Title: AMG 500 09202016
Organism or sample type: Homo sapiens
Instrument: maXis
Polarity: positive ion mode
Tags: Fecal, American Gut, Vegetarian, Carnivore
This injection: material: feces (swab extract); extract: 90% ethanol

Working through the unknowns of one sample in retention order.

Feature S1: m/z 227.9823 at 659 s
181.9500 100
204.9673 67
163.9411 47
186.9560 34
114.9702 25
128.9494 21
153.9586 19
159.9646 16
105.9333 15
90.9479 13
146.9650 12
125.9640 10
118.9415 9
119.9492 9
Reads as inorganic or metal-containing ion. (p = 0.80)

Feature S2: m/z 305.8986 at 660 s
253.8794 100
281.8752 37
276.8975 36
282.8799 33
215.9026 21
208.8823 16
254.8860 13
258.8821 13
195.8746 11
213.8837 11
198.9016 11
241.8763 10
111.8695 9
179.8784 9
Reads as inorganic or metal-containing ion. This scan alone may not settle the call. (p = 0.78)

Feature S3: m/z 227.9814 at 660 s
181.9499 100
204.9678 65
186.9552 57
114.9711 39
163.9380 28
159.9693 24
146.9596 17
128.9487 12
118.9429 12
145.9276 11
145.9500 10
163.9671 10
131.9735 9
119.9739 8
Reads as inorganic or metal-containing ion. (p = 0.80)

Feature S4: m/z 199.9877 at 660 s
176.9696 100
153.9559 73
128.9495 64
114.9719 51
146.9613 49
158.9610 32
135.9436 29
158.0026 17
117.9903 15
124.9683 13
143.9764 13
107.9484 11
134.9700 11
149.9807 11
Reads as inorganic or metal-containing ion. (p = 0.80)

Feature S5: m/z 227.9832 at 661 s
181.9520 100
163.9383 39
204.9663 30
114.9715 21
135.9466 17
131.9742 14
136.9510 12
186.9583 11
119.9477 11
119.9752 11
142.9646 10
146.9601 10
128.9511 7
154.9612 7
Reads as inorganic or metal-containing ion. (p = 0.80)

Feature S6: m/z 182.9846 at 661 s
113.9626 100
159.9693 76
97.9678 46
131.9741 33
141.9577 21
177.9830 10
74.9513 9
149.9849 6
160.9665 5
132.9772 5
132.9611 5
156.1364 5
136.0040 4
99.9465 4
Reads as inorganic or metal-containing ion. (p = 0.80)

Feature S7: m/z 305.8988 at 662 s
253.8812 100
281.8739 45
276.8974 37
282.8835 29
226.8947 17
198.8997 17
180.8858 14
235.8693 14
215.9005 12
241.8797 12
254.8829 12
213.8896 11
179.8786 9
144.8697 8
Reads as inorganic or metal-containing ion. (p = 0.80)

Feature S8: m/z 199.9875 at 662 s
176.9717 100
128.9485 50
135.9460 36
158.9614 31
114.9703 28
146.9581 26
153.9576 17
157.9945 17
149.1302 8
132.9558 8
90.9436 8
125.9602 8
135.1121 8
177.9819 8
Reads as inorganic or metal-containing ion. (p = 0.80)
